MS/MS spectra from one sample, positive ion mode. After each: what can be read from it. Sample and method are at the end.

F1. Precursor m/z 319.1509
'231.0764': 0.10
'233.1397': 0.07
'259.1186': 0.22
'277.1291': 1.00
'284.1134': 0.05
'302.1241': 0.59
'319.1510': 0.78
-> Best ion formula, uncertain: C14H19N6O3+. Retention time: 1.8 min.
Assigned peaks: 231.0764 = C12H11N2O3+ (C2H8N4 lost); 233.1397 = C12H17N4O+ (C2H2N2O2 lost); 259.1186 = C13H15N4O2+ (CH4N2O lost); 277.1291 = C13H17N4O3+ (CH2N2 lost); 284.1134 = C14H14N5O2+ (H2O + NH3 lost); 302.1241 = C14H16N5O3+ (NH3 lost); 319.1510 = C14H19N6O3+ precursor

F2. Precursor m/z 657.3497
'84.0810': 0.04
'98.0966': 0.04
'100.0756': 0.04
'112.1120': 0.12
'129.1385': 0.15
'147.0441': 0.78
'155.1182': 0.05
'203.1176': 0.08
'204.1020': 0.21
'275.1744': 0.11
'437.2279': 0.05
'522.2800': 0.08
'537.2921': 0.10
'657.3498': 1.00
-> Best ion formula, uncertain: C34H49N4O9+. Retention time: 1.7 min.
Structure candidates for C34H48N4O9 [M+H]+, most likely first: O=C1CC(c2ccc(O)cc2)NCCCNCCCCN(C(=O)C=Cc2ccc(OC3OC(CO)C(O)C(O)C3O)cc2)CCCN1 (in silico): 11%; O=C1CC(c2ccc(OC3OC(CO)C(O)C(O)C3O)cc2)NCCCNCCCCN(C(=O)C=Cc2ccc(O)cc2)CCCN1 (in silico): 3%; not listed: 86%
Assigned peaks: 84.0810 = C5H10N+; 98.0966 = C6H12N+; 100.0756 = C5H10NO+; 112.1120 = C7H14N+; 129.1385 = C7H17N2+; 147.0441 = C9H7O2+; 155.1182 = C8H15N2O+; 203.1176 = C12H15N2O+; 204.1020 = C12H14NO2+; 275.1744 = C16H23N2O2+; 437.2279 = C22H33N2O7+; 522.2800 = C26H40N3O8+; 537.2921 = C26H41N4O8+; 657.3498 = C34H49N4O9+ precursor

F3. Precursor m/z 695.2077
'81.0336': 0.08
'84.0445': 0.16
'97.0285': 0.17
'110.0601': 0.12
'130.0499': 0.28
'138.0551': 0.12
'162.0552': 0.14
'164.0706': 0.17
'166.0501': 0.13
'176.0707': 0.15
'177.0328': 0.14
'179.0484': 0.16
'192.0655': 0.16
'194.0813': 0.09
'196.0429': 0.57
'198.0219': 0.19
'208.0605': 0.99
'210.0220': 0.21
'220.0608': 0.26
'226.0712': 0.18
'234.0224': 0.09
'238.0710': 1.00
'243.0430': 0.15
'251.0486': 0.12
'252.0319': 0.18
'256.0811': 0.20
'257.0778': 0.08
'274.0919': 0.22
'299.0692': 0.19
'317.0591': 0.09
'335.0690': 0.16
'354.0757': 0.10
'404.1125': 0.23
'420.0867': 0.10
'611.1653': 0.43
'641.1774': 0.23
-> Precursor loses 3 H2O to 641.1774. By mass alone: 138.0551 C7H8NO2+, 130.0499 C5H8NO3+, 84.0445 C4H6NO+, 81.0336 C5H5O+. Retention time: 1.8 min.

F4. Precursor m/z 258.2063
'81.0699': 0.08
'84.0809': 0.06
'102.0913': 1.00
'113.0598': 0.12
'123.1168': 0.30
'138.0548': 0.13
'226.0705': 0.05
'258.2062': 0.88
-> Likely formula C14H27NO3 ([M+H]+, ion C14H28NO3+). Retention time: 1.7 min.
Structure candidates for C14H27NO3 [M+H]+, most likely first: CCC(=O)OC1CC(C)(C)N(CCO)C(C)(C)C1 (in silico): 6%; CCOC(=O)C1CC(C)(C)N(CCO)C(C)(C)C1: 6%; not listed: 88%
Assigned peaks: 81.0699 = C6H9+; 84.0809 = C5H10N+; 102.0913 = C5H12NO+; 113.0598 = C6H9O2+; 123.1168 = C9H15+; 258.2062 = C14H28NO3+ precursor

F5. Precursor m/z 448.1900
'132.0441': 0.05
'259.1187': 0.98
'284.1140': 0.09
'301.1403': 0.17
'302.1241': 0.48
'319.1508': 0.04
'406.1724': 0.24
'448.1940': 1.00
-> Formula candidates: C18H30N3O10+ (95% of fragment height). Retention time: 1.7 min.

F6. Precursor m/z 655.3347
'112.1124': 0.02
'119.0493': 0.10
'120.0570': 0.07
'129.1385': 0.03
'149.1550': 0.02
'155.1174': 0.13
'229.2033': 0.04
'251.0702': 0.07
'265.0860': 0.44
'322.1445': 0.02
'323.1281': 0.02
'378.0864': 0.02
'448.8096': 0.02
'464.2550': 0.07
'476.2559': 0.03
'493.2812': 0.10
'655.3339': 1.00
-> Likely formula C34H46N4O9 ([M+H]+, ion C34H47N4O9+). Retention time: 1.8 min.
Assigned peaks: 112.1124 = C7H14N+; 119.0493 = C8H7O+; 120.0570 = C8H8O+•; 129.1385 = C7H17N2+; 155.1174 = C8H15N2O+; 229.2033 = C11H25N4O+; 251.0702 = C16H11O3+; 265.0860 = C17H13O3+; 322.1445 = C20H20NO3+; 464.2550 = C27H34N3O4+; 493.2812 = C28H37N4O4+; 655.3339 = C34H47N4O9+ precursor

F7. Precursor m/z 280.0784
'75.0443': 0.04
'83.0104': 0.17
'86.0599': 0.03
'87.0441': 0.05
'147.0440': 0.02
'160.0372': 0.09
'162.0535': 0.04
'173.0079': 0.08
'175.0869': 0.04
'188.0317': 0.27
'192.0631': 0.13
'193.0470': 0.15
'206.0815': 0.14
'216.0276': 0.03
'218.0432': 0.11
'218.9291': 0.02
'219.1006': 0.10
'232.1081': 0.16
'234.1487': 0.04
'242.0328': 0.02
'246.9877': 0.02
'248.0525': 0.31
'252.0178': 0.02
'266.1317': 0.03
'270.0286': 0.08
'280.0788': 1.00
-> Likely formula C11H15NO6 ([M+Na]+, ion C11H15NNaO6+). This ion alone may not settle the call. Retention time: 1.7 min.
Assigned peaks: 75.0443 = C3H7O2+; 83.0104 = C2H4NaO2+; 86.0599 = C4H8NO+; 87.0441 = C4H7O2+; 147.0440 = C9H7O2+; 160.0372 = C7H7NNaO2+; 162.0535 = C7H9NNaO2+; 173.0079 = C6H5O6+; 188.0317 = C8H7NNaO3+ (C3H8O3 lost); 192.0631 = C8H11NNaO3+ (C3H4O3 lost); 193.0470 = C8H10NaO4+ (C3H5NO2 lost); 206.0815 = C11H12NO3+ (H3NaO3 lost); 218.0432 = C9H9NNaO4+ (C2H6O2 lost); 248.0525 = C10H11NNaO5+ (CH4O lost); 280.0788 = C11H15NNaO6+ precursor

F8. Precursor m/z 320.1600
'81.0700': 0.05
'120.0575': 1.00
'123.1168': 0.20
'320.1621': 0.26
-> Best ion formula, uncertain: C16H22N3O4+. This ion alone may not settle the call. Retention time: 1.7 min.
Assigned peaks: 81.0700 = C6H9+; 120.0575 = C8H8O+•; 123.1168 = C9H15+; 320.1621 = C16H22N3O4+ precursor

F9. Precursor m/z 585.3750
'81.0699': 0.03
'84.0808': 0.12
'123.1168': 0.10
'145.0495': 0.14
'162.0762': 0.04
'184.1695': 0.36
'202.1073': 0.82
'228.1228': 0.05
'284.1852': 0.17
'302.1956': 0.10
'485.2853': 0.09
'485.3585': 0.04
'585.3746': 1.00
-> Likely formula C30H52N2O9 ([M+H]+, ion C30H53N2O9+). A better scan would help confirm this. Retention time: 1.8 min.
Structure candidates for C30H52N2O9 [M+H]+, most likely first: CC1(C)CC(O)CC(C)(C)N1CCOC(=O)CCC(=O)OC1CC(C)(C)N(CCOC(=O)CCC(=O)O)C(C)(C)C1 (in silico): 12%; not listed: 88%
Assigned peaks: 81.0699 = C6H9+; 84.0808 = C5H10N+; 123.1168 = C9H15+; 145.0495 = C6H9O4+; 162.0762 = C6H12NO4+; 184.1695 = C11H22NO+; 202.1073 = C9H16NO4+; 228.1228 = C11H18NO4+; 284.1852 = C15H26NO4+; 302.1956 = C15H28NO5+; 485.2853 = C24H41N2O8+; 485.3585 = C26H49N2O6+; 585.3746 = C30H53N2O9+ precursor

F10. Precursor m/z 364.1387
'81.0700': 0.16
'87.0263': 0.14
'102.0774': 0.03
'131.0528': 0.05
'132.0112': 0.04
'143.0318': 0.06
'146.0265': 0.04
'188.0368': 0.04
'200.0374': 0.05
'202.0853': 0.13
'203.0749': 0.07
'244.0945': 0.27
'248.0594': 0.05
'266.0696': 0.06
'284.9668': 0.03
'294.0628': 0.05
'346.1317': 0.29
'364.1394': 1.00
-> Precursor loses C6H10O5 to 202.0853. By mass alone: 81.0700 C6H9+. Retention time: 1.7 min.

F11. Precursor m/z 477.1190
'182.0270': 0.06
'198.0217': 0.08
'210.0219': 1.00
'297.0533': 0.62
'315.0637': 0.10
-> Likely formula C18H24N2O11S ([M+H]+, ion C18H25N2O11S+). Retention time: 1.7 min.
Assigned peaks: 182.0270 = C8H8NO2S+; 198.0217 = C8H8NO3S+; 210.0219 = C9H8NO3S+; 297.0533 = C12H13N2O5S+; 315.0637 = C12H15N2O6S+

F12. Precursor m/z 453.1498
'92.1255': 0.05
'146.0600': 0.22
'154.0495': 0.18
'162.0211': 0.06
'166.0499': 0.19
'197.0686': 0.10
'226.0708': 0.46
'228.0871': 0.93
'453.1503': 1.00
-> Best ion formula, uncertain: C19H22N6NaO6+. This ion alone may not settle the call. Retention time: 1.7 min.
Assigned peaks: 146.0600 = C9H8NO+; 154.0495 = C7H8NO3+; 166.0499 = C8H8NO3+; 197.0686 = C10H10N2NaO+; 453.1503 = C19H22N6NaO6+ precursor

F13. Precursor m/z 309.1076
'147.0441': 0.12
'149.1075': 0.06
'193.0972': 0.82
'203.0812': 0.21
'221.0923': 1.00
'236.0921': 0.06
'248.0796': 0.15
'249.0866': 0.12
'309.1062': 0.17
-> Reads as calcium adduct ion (CaC8H21N4O6+). Retention time: 1.7 min.

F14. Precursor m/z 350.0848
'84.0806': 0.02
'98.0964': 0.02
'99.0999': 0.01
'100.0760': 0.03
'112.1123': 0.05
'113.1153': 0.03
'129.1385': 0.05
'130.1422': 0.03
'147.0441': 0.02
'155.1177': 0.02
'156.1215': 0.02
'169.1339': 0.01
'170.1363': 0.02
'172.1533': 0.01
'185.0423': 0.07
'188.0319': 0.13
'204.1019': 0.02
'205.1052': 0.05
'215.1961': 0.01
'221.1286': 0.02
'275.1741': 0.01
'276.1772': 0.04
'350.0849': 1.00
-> Best ion formula, uncertain: C14H17NNaO8+. Retention time: 1.7 min.
Structure candidates for C14H17NO8 [M+Na]+, most likely first: HBOA + O-Hex, O=C1Nc2ccccc2OC1OC1OC(CO)C(O)C(O)C1O: 18%; O=C1Oc2ccccc2NC1OC1OC(CO)C(O)C(O)C1O: 6%; not listed: 76%
Assigned peaks: 84.0806 = C5H10N+; 98.0964 = C6H12N+; 100.0760 = C5H10NO+; 112.1123 = C7H14N+; 147.0441 = C9H7O2+; 185.0423 = C6H10NaO5+; 188.0319 = C8H7NNaO3+; 204.1019 = C12H14NO2+; 350.0849 = C14H17NNaO8+ precursor

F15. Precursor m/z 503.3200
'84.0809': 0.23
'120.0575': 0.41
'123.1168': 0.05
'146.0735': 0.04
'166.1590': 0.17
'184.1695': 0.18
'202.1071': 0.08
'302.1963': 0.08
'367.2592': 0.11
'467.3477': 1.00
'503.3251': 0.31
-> By mass alone: 166.1590 C11H20N+, 123.1168 C9H15+, 84.0809 C5H10N+. Retention time: 1.9 min.

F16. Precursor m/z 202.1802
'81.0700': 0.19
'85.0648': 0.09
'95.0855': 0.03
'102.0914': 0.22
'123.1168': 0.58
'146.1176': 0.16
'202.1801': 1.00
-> [M+H]+ of C11H23NO2, probably 4-Hydroxy-1-(2-hydroxyethyl)-2,2,6,6-tetramethylpiperidine, CC1(C)CC(O)CC(C)(C)N1CCO. Retention time: 1.7 min.
Structure candidates for C11H23NO2 [M+H]+, most likely first: 4-Hydroxy-1-(2-hydroxyethyl)-2,2,6,6-tetramethylpiperidine, CC1(C)CC(O)CC(C)(C)N1CCO: 80%; 1-(1-hydroxyethyl)-2,2,6,6-tetramethylpiperidin-4-ol, CC(O)N1C(C)(C)CC(O)CC1(C)C: 5%; not listed: 15%
Assigned peaks: 81.0700 = C6H9+; 85.0648 = C5H9O+; 95.0855 = C7H11+; 102.0914 = C5H12NO+; 123.1168 = C9H15+ (C2H9NO2 lost); 146.1176 = C7H16NO2+ (C4H8 lost); 202.1801 = C11H24NO2+ precursor

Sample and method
Species: Zea mays
Instrument: Q-Exactive
Preparation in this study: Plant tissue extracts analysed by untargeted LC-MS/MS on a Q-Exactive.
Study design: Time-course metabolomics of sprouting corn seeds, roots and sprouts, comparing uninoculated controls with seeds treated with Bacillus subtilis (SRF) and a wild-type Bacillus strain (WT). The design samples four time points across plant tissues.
Sample: time: time point T4; treatment: uninoculated control; material: root
Data set: Corn Time Laps II
